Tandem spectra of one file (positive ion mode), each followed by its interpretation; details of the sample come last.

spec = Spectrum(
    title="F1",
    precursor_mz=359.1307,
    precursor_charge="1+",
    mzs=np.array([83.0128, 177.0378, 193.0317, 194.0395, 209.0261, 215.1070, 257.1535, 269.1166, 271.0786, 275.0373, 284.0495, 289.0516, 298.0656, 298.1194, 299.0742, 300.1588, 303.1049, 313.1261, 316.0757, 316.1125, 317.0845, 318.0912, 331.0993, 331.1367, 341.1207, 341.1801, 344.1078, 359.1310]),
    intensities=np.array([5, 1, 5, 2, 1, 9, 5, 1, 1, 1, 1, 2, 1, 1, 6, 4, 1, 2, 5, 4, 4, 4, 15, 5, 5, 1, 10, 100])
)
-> Likely calcium adduct ion: CaC14H27N2O4S+. Retention 5.3 min.

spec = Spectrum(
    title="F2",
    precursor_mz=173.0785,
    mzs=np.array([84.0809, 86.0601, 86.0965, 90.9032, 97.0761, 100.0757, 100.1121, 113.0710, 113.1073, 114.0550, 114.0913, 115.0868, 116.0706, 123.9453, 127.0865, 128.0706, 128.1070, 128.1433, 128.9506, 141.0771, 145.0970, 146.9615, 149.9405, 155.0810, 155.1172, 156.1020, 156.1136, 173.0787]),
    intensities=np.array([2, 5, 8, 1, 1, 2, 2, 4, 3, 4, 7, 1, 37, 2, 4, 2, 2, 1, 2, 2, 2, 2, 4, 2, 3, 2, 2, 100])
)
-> Low-mass fragments fit 128.0706 C6H10NO2+, 127.0865 C6H11N2O+, 116.0706 C5H10NO2+, 114.0550 C5H8NO2+, 113.0710 C5H9N2O+, 100.0757 C5H10NO+. No confident formula. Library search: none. Retention 0.4 min.

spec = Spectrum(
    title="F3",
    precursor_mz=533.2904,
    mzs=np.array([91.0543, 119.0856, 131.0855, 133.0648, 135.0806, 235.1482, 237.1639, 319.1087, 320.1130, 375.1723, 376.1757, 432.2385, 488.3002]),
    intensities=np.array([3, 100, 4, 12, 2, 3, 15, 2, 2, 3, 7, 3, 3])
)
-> Low-mass fragments fit 119.0856 C9H11+. Formula candidates: C27H42N4O5P+ (100% of fragment height). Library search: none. Retention 6.3 min.

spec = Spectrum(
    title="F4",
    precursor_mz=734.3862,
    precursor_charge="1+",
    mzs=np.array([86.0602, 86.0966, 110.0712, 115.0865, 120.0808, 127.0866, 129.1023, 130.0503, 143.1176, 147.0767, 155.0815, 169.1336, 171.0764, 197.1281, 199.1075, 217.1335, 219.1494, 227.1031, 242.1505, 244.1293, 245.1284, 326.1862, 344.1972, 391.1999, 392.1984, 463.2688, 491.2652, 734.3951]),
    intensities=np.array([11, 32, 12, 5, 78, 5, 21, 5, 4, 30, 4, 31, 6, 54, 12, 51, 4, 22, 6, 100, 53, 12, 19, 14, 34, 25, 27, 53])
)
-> Low-mass fragments fit 171.0764 C7H11N2O3+, 169.1336 C9H17N2O+, 147.0767 C5H11N2O3+, 129.1023 C6H13N2O+, 120.0808 C8H10N+, 110.0712 C5H8N3+, 86.0966 C5H12N+, 86.0602 C4H8NO+. No confident formula. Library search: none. Retention 2.6 min.

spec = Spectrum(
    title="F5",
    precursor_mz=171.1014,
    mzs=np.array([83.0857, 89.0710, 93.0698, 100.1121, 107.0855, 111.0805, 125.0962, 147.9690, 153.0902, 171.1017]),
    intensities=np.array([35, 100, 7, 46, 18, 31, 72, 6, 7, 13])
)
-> Neutral losses: CH2O2 to 125.0962, C2H4O2 to 111.0805, CH2O2 + H2O to 107.0855. Assigned ions: 125.0962 C8H13O+, 111.0805 C7H11O+, 107.0855 C8H11+, 83.0857 C6H11+. Likely formula C9H14O3 ([M+H]+, ion C9H15O3+). Retention 7.1 min.

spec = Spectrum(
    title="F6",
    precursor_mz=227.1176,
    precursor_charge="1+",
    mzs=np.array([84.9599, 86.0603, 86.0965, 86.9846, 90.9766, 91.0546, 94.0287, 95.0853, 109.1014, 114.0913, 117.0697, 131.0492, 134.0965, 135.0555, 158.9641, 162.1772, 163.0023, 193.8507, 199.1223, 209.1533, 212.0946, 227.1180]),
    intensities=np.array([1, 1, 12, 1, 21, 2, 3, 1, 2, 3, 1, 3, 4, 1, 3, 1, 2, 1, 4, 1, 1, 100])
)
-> Neutral losses: CO to 199.1223. Ion formula probably C14H15N2O+. Possibly formed in the source. Retention 3.5 min.

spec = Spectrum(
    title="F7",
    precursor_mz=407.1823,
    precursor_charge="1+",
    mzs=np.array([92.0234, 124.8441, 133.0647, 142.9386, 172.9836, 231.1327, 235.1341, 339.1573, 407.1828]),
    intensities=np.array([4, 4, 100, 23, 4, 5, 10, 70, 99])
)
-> Ion formula probably C23H28NaO5+. This ion alone may not settle the call. Retention 5.3 min.

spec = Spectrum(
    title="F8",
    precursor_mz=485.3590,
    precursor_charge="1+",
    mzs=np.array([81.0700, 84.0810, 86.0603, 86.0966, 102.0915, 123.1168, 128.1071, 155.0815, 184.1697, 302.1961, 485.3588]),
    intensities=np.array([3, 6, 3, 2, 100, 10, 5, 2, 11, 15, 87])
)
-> Fragment formulas: 302.1961 C15H28NO5+, 184.1697 C11H22NO+, 123.1168 C9H15+, 102.0915 C5H12NO+. [M+H]+ of C26H48N2O6, probably CC1(C)CC(OC(=O)CCC(=O)OC2CC(C)(C)N(CCO)C(C)(C)C2)CC(C)(C)N1CCO. Class: Piperidines. Retention 1.5 min.
Candidates for C26H48N2O6 [M+H]+, with the chance of each: CC1(C)CC(OC(=O)CCC(=O)OC2CC(C)(C)N(CCO)C(C)(C)C2)CC(C)(C)N1CCO, p=0.71 | CCON1C(C)(C)CC(OC(=O)CCC(=O)OC2CC(C)(C)N(OCC)C(C)(C)C2)CC1(C)C, p=0.04 | something else, p=0.25

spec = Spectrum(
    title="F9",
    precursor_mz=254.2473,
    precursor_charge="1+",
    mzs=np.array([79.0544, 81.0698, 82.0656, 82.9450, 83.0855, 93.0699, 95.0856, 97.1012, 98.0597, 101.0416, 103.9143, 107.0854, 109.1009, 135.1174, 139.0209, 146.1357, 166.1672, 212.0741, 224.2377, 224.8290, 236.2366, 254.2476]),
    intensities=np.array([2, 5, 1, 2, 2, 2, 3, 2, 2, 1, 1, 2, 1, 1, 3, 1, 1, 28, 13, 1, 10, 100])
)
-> Neutral losses: H2O to 236.2366, CH2O to 224.2377. Fragment formulas: 236.2366 C16H30N+, 224.2377 C15H30N+, 97.1012 C7H13+, 95.0856 C7H11+, 83.0855 C6H11+, 81.0698 C6H9+. Ion formula C16H32NO+; adduct and structure open. Retention 4.2 min.

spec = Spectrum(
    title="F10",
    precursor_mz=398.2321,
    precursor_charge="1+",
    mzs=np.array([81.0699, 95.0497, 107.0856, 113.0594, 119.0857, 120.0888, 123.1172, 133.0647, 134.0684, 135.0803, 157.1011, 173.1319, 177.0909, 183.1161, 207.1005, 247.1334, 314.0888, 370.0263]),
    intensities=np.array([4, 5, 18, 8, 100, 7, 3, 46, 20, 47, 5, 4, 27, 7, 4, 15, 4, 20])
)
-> Likely formula C24H28O4 ([M+NH4]+, ion C24H32NO4+). Retention 5.7 min.

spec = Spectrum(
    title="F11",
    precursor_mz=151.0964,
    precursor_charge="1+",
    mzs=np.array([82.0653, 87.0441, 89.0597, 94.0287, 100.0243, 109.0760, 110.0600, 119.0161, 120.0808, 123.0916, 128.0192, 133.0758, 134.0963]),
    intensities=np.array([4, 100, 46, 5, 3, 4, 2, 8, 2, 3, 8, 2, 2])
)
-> Low-mass fragments fit 89.0597 C4H9O2+. Formula candidates: C6H15O4+ (38% of fragment height). Top candidate: [M+H]+ of C6H14O4. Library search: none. Retention 0.4 min.

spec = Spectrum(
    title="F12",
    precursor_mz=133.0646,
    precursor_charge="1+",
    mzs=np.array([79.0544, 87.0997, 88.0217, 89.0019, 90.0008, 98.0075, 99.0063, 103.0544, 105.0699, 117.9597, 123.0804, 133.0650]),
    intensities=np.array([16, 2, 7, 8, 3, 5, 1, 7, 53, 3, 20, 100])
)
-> Neutral losses: CO to 105.0699, CH2O to 103.0544. Likely formula C9H10O2 ([M+H-H2O]+, ion C9H9O+). Class: Benzene and substituted derivatives. This scan alone may not settle the call. Retention 4.1 min.
Candidates for C9H10O2 [M+H-H2O]+, with the chance of each: 3,5-dimethylbenzoic acid, Cc1cc(C)cc(C(=O)O)c1, p=0.33 | 4-ethylbenzoic-acid, CCc1ccc(C(=O)O)cc1, p=0.10 | 3,4-Dimethylbenzoic acid, Cc1ccc(C(=O)O)cc1C, p=0.10 | something else, p=0.47

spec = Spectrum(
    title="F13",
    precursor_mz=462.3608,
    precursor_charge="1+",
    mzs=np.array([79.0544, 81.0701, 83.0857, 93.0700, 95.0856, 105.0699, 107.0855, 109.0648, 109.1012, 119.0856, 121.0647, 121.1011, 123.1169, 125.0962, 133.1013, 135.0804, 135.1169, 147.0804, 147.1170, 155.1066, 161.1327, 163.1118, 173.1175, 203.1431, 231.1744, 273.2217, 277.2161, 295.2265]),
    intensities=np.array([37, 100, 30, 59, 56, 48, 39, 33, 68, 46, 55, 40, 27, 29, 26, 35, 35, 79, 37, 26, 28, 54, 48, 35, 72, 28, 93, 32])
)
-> Low-mass fragments fit 173.1175 C9H17O3+, 163.1118 C11H15O+, 121.0647 C8H9O+, 109.1012 C8H13+, 105.0699 C8H9+, 95.0856 C7H11+, 93.0700 C7H9+, 81.0701 C6H9+. Formula candidates: C25H52NO4S+ (93% of fragment height). Top candidate: [M+H]+ of C25H51NO4S. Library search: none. Retention 6.7 min.

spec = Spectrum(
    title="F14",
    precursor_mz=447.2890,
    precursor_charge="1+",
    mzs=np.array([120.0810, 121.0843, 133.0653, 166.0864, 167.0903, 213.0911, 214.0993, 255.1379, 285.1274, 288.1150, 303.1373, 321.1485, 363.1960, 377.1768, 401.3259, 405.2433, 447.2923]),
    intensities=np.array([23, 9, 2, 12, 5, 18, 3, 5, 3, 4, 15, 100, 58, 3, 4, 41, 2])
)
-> Neutral losses: C3H6 to 405.2433. Low-mass fragments fit 120.0810 C8H10N+. No confident formula. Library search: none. Retention 5.8 min.

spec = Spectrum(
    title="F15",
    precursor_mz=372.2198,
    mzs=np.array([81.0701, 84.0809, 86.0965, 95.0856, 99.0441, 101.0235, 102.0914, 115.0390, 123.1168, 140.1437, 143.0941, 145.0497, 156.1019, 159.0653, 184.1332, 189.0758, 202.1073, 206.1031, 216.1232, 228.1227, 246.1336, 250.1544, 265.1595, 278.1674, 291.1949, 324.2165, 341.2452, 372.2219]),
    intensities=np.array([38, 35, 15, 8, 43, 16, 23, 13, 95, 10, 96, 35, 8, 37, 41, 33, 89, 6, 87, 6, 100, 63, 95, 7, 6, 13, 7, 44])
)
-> Neutral losses: CH4S to 324.2165. Low-mass fragments fit 123.1168 C9H15+, 115.0390 C5H7O3+, 102.0914 C5H12NO+, 101.0235 C4H5O3+, 99.0441 C5H7O2+, 86.0965 C5H12N+, 84.0809 C5H10N+, 81.0701 C6H9+. No confident formula. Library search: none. Retention 2.2 min.

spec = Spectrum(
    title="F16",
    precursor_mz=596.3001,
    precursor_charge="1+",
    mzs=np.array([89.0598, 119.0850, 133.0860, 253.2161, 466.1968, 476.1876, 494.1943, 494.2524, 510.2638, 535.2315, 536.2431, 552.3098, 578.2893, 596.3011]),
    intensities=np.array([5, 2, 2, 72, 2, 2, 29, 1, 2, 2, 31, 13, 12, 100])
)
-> Neutral losses: H2O to 578.2893, CO2 to 552.3098. Low-mass fragments fit 89.0598 C4H9O2+. Formula candidates: C37H42NO6+ (85% of fragment height); C30H47NO9P+ (91% of fragment height). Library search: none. Retention 5.6 min.

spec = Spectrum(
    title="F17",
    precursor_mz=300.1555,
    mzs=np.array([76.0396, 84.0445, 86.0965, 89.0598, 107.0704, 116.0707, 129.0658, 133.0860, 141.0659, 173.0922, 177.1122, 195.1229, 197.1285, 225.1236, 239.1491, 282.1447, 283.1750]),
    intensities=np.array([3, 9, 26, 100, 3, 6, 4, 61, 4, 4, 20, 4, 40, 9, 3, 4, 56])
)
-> Main product ions: 197.1285 C10H17N2O2+, 133.0860 C6H13O3+, 89.0598 C4H9O2+, 86.0965 C5H12N+. Likely formula C13H21N3O5 ([M+H]+, ion C13H22N3O5+). Retention 1.5 min.

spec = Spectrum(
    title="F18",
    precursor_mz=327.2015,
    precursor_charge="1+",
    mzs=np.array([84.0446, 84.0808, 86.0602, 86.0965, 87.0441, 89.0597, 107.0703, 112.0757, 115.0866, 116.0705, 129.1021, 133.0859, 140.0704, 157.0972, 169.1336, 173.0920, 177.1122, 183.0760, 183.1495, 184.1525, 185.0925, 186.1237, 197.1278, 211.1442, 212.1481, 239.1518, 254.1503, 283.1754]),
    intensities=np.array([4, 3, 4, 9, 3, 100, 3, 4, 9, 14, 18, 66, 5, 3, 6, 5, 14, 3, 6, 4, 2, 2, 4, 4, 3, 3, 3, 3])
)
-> Formula candidates: C15H27N4O4+ (97% of fragment height). Top candidate: [M+H]+ of C15H26N4O4. If C15H27N4O4+: fragments: 129.1021 C6H13N2O+, 116.0705 C5H10NO2+, 115.0866 C5H11N2O+. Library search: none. Retention 1.7 min.

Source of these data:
Organism: Homo sapiens
Mass spectrometer: Q Exactive
Preparation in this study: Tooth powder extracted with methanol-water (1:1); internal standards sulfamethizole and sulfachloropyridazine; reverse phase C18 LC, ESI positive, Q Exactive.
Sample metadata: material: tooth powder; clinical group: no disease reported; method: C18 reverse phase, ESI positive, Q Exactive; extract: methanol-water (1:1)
Project: phase2 1000 teeth
Tags: Teeth, Stains
